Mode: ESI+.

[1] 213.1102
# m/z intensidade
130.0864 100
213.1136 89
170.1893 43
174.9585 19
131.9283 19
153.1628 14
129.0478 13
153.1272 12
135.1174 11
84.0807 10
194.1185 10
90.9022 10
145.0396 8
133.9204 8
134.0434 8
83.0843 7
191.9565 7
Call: No annotation. Observed at 14.2 min.

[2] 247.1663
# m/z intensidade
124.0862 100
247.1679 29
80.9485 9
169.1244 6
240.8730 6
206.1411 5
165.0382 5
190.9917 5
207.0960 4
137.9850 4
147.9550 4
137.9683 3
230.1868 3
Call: Tentative composition C12H19N6+. A better scan would help confirm this. Estimated probability 0.90. Observed at 14.2 min.
Peak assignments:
  124.0862 = C6H10N3+
  247.1679 = C12H19N6+ (precursor)

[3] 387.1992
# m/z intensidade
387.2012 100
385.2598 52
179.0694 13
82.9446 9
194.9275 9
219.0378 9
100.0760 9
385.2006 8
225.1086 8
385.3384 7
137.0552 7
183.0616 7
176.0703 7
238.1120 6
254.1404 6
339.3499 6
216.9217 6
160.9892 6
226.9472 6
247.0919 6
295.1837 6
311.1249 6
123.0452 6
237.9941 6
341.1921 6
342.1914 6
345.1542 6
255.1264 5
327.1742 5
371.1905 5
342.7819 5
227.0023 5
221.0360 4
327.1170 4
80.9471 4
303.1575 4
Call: Precursor loses CH2O2 to 341.1921. Observed at 14.2 min.

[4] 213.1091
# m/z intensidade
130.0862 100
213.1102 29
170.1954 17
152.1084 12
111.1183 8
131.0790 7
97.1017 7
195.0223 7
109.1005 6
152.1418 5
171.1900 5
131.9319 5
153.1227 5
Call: Unknown. Observed at 14.2 min.

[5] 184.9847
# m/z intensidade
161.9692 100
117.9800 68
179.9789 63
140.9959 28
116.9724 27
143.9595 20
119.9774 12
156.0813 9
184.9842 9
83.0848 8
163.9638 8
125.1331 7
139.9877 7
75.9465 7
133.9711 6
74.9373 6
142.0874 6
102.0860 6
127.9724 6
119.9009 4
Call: Likely inorganic or metal-containing ion. Estimated probability 0.80. Observed at 14.2 min.

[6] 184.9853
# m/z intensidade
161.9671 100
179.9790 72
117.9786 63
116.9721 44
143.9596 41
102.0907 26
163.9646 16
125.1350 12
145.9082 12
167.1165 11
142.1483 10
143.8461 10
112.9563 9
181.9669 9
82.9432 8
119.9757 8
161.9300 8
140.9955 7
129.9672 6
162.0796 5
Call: Likely inorganic or metal-containing ion. Estimated probability 0.80. Observed at 14.2 min.

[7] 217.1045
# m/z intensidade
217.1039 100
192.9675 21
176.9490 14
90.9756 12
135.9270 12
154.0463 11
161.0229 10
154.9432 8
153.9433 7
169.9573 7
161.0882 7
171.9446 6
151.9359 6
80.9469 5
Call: Likely inorganic or metal-containing ion. A better scan would help confirm this. Estimated probability 0.78. Observed at 14.3 min.

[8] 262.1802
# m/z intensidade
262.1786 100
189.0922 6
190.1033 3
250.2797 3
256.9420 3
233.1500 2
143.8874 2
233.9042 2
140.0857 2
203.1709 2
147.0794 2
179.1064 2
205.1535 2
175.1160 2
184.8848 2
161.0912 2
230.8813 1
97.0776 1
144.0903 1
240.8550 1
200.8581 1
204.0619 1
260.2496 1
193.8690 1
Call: Tentative composition C16H24NO2+. Observed at 14.3 min.

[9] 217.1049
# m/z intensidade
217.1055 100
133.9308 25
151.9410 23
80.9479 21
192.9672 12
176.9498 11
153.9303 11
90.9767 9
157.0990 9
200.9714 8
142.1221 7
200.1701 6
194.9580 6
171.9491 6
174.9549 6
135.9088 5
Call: Likely inorganic or metal-containing ion. A better scan would help confirm this. Estimated probability 0.76. Observed at 14.3 min.

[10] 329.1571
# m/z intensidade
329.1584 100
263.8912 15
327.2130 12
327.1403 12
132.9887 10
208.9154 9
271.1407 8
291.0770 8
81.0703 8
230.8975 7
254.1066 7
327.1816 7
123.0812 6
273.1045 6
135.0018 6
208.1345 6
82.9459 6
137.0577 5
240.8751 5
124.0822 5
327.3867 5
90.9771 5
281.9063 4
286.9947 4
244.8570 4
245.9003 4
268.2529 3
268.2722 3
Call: Unknown. Observed at 14.3 min.

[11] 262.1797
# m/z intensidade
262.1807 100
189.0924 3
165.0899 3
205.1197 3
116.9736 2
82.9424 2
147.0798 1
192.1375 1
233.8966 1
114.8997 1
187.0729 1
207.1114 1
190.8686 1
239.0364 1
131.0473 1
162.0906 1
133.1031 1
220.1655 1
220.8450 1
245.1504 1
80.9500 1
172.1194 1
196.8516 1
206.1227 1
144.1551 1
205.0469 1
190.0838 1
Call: Tentative composition C16H24NO2+. Observed at 14.3 min.

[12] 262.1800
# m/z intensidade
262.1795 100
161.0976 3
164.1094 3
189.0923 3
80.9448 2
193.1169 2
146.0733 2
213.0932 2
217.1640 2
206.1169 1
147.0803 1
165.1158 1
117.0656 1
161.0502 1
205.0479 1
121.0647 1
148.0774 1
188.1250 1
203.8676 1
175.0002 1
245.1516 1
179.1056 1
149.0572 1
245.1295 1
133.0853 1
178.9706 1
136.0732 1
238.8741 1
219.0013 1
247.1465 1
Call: C16H24NO2+; most likely C16H23NO2 as [M+H]+. No structure assigned. Observed at 14.3 min.

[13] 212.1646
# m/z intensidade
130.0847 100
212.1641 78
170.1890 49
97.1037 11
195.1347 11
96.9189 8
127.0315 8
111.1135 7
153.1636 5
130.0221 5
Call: C12H22NO2+; most likely C12H21NO2 as [M+H]+. No structure assigned. A better scan would help confirm this. Estimated probability 0.79. Observed at 14.3 min.
Ranked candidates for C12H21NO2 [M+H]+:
  1-(cyclohexylamino)cyclopentane-1-carboxylic acid, O=C(O)C1(NC2CCCCC2)CCCC1: 45%
  cyclohexyl piperidine-2-carboxylate, O=C(OC1CCCCC1)C1CCCCN1: 4%
  something else: 51%
Peak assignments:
  130.0847 = C6H12NO2+
  153.1636 = C11H21+
  212.1641 = C12H22NO2+ (precursor)

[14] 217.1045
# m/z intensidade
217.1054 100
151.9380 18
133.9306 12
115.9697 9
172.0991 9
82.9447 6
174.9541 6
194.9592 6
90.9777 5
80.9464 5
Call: Likely inorganic or metal-containing ion. A better scan would help confirm this. Estimated probability 0.78. Observed at 14.3 min.

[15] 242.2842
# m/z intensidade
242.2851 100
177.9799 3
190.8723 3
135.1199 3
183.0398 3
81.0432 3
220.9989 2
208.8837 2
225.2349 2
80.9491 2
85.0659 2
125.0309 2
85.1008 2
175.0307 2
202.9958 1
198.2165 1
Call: Tentative composition C16H36N+. Observed at 14.3 min.

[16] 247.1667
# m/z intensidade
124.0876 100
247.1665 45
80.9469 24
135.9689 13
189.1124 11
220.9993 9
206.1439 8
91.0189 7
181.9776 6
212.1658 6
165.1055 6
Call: Tentative composition C12H19N6+. A better scan would help confirm this. Estimated probability 0.90. Observed at 14.3 min.
Peak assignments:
  124.0876 = C6H10N3+
  189.1124 = C10H13N4+
  247.1665 = C12H19N6+ (precursor)

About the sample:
MS platform: maXis
Run type: blank
Project: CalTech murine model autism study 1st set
